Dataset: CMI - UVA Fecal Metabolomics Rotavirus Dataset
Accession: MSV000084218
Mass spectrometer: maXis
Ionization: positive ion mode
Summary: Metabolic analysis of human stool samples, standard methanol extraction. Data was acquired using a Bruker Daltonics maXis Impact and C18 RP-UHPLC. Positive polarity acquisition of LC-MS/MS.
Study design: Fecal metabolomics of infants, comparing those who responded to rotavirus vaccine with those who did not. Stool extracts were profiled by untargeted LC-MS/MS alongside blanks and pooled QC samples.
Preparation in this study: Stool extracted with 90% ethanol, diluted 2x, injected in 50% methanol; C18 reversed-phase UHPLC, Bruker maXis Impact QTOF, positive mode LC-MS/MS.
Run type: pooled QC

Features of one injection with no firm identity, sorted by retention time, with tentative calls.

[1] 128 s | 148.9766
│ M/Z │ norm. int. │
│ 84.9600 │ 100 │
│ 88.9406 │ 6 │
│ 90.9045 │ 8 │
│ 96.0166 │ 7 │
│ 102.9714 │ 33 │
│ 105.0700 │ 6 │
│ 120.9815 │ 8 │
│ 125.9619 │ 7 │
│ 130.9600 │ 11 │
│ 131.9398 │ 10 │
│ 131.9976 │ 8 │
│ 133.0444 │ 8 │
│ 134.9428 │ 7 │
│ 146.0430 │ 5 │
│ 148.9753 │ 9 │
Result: Likely iron adduct ion: FeC2H7NO3+.

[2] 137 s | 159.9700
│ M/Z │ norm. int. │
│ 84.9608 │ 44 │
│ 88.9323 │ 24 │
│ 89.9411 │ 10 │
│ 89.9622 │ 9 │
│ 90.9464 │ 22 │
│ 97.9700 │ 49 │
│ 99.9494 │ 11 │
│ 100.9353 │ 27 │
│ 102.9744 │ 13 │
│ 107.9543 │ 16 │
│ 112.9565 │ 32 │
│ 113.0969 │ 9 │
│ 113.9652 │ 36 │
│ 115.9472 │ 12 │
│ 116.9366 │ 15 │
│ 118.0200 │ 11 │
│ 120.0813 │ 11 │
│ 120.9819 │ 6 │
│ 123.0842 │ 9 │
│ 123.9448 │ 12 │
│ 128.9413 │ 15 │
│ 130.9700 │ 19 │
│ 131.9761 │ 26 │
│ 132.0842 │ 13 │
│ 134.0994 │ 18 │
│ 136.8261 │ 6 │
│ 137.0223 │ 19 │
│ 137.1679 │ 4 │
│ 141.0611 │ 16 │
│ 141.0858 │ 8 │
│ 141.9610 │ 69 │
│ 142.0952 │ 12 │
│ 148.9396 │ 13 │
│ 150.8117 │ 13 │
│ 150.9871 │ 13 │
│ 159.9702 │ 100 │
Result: Reads as inorganic or metal-containing ion.

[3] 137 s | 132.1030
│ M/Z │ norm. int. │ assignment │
│ 84.9604 │ 24 │  │
│ 85.0679 │ 4 │  │
│ 86.0972 │ 100 │ C5H12N+ (CH2O2 lost) │
│ 87.1002 │ 9 │  │
│ 113.0581 │ 4 │  │
│ 113.9893 │ 4 │  │
│ 132.1018 │ 35 │ C6H14NO2+ precursor │
Result: C6H14NO2+; most likely C6H13NO2 as [M+H]+. No structure assigned. A better scan would help confirm this.
Structure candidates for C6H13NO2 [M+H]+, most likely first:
  Leucine, CC(C)CC(N)C(=O)O (0.44)
  Isoleucine, CCC(C)C(N)C(=O)O (0.04)
  something else (0.52)

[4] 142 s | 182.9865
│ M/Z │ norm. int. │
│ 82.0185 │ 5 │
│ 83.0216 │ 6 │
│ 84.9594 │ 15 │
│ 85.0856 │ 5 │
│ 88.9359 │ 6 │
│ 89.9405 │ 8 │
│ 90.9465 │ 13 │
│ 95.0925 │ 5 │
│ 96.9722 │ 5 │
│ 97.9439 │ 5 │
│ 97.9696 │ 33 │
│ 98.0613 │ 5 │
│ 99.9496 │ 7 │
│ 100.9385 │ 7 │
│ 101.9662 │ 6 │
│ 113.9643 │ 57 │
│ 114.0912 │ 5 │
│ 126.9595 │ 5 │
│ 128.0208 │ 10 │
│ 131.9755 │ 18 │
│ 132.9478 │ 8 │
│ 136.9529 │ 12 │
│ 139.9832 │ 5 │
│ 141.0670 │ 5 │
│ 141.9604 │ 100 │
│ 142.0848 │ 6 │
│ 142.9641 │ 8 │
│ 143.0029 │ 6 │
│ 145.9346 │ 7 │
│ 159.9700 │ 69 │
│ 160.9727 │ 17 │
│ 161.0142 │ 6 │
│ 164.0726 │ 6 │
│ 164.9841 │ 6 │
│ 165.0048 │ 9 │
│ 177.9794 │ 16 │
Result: Reads as inorganic or metal-containing ion.

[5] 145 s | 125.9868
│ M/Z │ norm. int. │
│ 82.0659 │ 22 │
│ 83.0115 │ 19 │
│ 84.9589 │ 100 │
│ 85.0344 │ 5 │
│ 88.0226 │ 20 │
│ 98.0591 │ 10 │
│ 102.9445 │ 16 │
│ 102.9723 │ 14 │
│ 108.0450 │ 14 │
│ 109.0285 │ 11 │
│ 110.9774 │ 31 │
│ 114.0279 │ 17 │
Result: Reads as inorganic or metal-containing ion. A better scan would help confirm this.

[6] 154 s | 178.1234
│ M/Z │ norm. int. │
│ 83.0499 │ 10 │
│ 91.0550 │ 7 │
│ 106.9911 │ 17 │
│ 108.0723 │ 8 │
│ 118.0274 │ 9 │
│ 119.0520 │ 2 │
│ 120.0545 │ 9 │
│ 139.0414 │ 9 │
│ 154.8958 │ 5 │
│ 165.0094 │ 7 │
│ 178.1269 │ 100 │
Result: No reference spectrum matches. Formula: undetermined.

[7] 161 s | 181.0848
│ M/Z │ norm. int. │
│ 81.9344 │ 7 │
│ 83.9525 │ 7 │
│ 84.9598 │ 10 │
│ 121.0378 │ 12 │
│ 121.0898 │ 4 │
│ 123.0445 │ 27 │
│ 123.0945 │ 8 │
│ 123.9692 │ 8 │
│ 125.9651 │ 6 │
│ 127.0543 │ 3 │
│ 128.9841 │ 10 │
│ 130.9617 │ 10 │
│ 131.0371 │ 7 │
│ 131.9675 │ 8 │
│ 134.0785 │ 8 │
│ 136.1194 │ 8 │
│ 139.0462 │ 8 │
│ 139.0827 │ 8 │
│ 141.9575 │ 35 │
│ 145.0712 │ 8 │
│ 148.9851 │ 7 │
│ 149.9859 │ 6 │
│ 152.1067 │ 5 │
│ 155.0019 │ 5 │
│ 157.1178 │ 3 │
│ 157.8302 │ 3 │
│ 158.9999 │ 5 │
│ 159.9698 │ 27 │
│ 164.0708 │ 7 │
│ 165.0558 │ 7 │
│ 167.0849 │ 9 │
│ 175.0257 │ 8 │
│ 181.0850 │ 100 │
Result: Ion formula probably C8H14NaO3+. This ion alone may not settle the call.

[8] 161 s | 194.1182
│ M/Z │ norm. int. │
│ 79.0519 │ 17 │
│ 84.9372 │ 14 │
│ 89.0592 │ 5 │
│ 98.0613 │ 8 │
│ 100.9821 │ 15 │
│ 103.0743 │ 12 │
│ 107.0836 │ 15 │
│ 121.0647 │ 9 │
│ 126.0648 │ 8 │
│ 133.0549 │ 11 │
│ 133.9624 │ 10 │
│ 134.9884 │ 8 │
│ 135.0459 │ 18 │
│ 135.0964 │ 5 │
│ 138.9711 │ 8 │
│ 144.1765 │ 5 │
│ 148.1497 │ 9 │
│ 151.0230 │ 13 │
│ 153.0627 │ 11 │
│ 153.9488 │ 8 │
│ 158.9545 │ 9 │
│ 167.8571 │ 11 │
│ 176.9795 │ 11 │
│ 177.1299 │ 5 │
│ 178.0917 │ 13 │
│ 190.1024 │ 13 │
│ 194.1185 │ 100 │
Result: C11H16NO2+; most likely C11H15NO2 as [M+H]+. No structure assigned. Some main peaks are unassigned, so the spectrum may be mixed.

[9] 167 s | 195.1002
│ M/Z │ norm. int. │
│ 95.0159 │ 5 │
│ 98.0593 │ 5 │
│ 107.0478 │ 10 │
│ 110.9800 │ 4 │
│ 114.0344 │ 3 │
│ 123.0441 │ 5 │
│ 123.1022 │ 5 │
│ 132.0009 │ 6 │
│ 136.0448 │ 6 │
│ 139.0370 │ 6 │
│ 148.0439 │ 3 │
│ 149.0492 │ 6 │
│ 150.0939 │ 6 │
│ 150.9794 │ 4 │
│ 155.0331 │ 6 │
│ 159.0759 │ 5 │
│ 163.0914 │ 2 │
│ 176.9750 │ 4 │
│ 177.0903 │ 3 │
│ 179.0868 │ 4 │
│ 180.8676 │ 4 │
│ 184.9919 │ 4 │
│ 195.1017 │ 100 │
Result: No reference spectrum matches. Formula: undetermined. Neutral losses: H2O to 177.0903, C4H8 to 139.0370.

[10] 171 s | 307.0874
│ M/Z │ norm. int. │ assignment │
│ 123.0788 │ 5 │  │
│ 124.0877 │ 7 │ C6H10N3+ │
│ 154.0646 │ 14 │  │
│ 167.0738 │ 4 │  │
│ 180.0812 │ 4 │  │
│ 182.0603 │ 99 │  │
│ 183.0655 │ 6 │  │
│ 194.0598 │ 17 │  │
│ 195.0659 │ 5 │  │
│ 210.0555 │ 44 │  │
│ 210.0926 │ 25 │  │
│ 238.0871 │ 100 │  │
│ 282.0787 │ 44 │ C11H14N4O3S+• │
│ 307.0887 │ 27 │ C13H15N4O3S+ precursor │
Result: C13H15N4O3S+; most likely C13H14N4O3S as [M+H]+. No structure assigned. A better scan would help confirm this.
Structure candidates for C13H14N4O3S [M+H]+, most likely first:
  Cc1cc(C)nc(NS(=O)(=O)c2ccc(NC=O)cc2)n1 (0.15)
  C=Nc1ccc(S(=O)(=O)Nc2nc(C)cc(C)n2)cc1O (in silico) (0.07)
  formylsulfamethin, Cc1cc(NS(=O)(=O)c2ccc(NC=O)cc2)nc(C)n1 (0.06)
  CC(=O)Nc1ccc(S(=O)(=O)Nc2nccc(C)n2)cc1 (0.05)
  something else (0.67)

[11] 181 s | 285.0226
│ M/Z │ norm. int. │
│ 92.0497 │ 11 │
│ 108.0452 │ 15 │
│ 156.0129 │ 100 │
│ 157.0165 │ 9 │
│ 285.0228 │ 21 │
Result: Sulfachloropyridazine, Nc1ccc(S(=O)(=O)Nc2ccc(Cl)nn2)cc1; C10H9ClN4O2S, [M+H]+. No standard was run.

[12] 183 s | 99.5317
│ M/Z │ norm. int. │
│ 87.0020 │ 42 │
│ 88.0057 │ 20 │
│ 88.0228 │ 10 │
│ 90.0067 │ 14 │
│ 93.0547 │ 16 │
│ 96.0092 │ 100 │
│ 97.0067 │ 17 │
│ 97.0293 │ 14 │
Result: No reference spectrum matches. Formula: undetermined.

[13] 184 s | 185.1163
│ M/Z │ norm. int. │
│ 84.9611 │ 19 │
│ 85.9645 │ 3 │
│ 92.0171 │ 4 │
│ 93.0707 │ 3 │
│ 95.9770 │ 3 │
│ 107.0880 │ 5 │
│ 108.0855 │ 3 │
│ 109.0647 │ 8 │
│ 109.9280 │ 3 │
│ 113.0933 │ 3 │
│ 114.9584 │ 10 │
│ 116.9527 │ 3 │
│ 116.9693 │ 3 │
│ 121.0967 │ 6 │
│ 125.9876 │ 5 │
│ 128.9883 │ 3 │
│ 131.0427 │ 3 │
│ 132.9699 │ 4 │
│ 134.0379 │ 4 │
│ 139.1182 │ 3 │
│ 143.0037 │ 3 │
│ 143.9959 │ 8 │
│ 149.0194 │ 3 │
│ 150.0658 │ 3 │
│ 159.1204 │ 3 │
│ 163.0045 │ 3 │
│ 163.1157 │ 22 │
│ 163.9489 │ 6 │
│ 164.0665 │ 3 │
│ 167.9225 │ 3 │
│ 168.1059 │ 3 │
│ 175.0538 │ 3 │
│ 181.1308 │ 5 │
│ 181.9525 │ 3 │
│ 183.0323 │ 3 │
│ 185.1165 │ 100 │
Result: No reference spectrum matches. Formula: undetermined.

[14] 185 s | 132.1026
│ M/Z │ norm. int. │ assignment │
│ 86.0974 │ 100 │ C5H12N+ (CH2O2 lost) │
│ 87.0999 │ 8 │  │
│ 132.1015 │ 27 │ C6H14NO2+ precursor │
Result: Tentatively Leucine, CC(C)CC(N)C(=O)O or a related isomer (C6H13NO2, [M+H]+). A better scan would help confirm this.
Structure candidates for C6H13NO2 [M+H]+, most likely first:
  Leucine, CC(C)CC(N)C(=O)O (0.57)
  Isoleucine, CCC(C)C(N)C(=O)O (0.06)
  something else (0.37)

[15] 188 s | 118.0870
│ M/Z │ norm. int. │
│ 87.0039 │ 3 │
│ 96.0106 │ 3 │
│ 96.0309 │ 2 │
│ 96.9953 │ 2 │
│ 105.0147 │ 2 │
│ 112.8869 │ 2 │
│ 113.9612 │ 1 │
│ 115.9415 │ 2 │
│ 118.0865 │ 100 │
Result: Ion formula probably C5H12NO2+.

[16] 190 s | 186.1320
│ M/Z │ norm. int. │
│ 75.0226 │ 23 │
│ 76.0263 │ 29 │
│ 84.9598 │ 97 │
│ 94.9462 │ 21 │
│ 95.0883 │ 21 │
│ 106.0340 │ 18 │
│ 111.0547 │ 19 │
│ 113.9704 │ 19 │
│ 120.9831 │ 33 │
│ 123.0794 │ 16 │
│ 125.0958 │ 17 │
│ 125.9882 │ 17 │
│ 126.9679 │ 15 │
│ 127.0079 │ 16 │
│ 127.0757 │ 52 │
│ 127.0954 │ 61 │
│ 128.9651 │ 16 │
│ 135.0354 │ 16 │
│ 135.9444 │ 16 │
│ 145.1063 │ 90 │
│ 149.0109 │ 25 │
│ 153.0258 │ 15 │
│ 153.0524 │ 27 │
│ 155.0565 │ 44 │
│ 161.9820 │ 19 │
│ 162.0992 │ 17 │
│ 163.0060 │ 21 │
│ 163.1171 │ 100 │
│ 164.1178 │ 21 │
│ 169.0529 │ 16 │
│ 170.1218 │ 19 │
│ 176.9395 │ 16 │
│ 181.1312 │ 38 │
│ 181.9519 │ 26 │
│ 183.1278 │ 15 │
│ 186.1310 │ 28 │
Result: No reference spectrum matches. Formula: undetermined.
